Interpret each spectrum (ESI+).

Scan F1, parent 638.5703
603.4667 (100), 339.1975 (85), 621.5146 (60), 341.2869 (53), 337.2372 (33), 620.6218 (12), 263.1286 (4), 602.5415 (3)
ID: Best ion formula, uncertain: C39H76NO5+. Much of the strong signal is not assigned to this ion. Eluted at 23.4 min.

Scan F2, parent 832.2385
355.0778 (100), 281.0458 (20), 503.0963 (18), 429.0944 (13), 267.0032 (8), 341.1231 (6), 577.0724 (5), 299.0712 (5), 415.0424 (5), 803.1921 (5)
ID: Likely siloxane background ion. This scan alone may not settle the call. Confidence 0.93. Eluted at 23.5 min.

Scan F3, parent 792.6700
264.2685 (100, C18H34N+), 282.2792 (11, C18H36NO+), 252.2685 (11, C17H34N+), 184.0733 (9), 614.6234 (5, C42H80NO+)
ID: Likely the lipid HexCer 42:2;O2 (C48H91NO8, [M+H-H2O]+). Confidence 0.81. Eluted at 23.5 min.

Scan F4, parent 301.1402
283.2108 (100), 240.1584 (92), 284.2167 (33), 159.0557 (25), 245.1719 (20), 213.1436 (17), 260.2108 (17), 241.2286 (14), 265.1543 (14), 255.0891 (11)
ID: Ion formula C16H22NaO4+; adduct and structure open. This ion alone may not settle the call. Eluted at 23.6 min.

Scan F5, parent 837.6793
654.6140 (100, C42H81NNaO2+), 778.6071 (56, C44H86NNaO6P+ (C3H9N lost)), 146.9818 (23, C2H5NaO4P+), 837.6749 (7, C47H95N2NaO6P+ (precursor)), 632.6339 (6, C42H82NO2+), 653.6006 (6), 184.0733 (5)
ID: Likely the lipid SM 42:1;O2 (C47H95N2O6P, [M+Na]+). Confidence 0.82. Eluted at 23.6 min.

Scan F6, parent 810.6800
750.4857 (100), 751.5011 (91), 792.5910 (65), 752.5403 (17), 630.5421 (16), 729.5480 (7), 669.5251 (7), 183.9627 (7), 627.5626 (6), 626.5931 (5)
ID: Best ion formula, uncertain: C48H92NO8+. This scan alone may not settle the call. Much of the strong signal is not assigned to this ion. Eluted at 23.7 min.

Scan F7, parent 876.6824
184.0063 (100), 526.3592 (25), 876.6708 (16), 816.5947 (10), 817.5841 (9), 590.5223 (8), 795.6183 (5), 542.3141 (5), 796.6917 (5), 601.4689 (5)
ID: Best ion formula, uncertain: C52H95NO7P+. This scan alone may not settle the call. Confidence 0.80. Eluted at 23.7 min.

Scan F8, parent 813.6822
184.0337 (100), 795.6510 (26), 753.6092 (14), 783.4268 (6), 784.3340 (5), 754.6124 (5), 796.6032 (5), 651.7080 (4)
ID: Best ion formula, uncertain: C47H94N2O6P+. Much of the strong signal is not assigned to this ion. Eluted at 23.7 min.

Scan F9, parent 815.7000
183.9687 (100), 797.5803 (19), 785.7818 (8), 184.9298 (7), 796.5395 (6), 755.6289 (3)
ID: Best ion formula, uncertain: C47H96N2O6P+. This scan alone may not settle the call. Much of the strong signal is not assigned to this ion. Eluted at 23.7 min.

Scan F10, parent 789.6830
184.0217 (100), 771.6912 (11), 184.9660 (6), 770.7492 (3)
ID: Best ion formula, uncertain: C45H94N2O6P+. This scan alone may not settle the call. Much of the strong signal is not assigned to this ion. Eluted at 23.7 min.

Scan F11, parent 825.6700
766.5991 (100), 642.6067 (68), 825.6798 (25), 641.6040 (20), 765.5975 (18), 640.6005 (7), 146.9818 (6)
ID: Best ion formula, uncertain: C46H93N2NaO6P+. What was isolated is the M+2 isotope of that ion. Confidence 0.57. Eluted at 23.8 min.

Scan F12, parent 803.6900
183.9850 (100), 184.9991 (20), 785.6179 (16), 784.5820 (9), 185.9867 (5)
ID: Best ion formula, uncertain: C46H94N2O6P+. What was isolated is the M+2 isotope of that ion. Eluted at 23.9 min.

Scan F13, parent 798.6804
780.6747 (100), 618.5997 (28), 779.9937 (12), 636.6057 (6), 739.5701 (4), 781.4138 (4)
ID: Ion formula C47H92NO8+; adduct and structure open. This scan alone may not settle the call. Eluted at 24.0 min.

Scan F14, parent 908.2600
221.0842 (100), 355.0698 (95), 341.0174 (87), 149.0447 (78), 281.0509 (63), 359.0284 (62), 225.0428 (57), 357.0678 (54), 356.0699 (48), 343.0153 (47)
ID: Small ions: 149.0447 C5H9O5+. No formula scored well. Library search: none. Eluted at 24.0 min.

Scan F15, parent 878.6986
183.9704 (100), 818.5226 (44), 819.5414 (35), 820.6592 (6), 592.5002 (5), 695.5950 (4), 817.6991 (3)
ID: Best ion formula, uncertain: C52H97NO7P+. This scan alone may not settle the call. Much of the strong signal is not assigned to this ion. Eluted at 24.0 min.

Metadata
MS platform: LTQ Velos ETD
Preparation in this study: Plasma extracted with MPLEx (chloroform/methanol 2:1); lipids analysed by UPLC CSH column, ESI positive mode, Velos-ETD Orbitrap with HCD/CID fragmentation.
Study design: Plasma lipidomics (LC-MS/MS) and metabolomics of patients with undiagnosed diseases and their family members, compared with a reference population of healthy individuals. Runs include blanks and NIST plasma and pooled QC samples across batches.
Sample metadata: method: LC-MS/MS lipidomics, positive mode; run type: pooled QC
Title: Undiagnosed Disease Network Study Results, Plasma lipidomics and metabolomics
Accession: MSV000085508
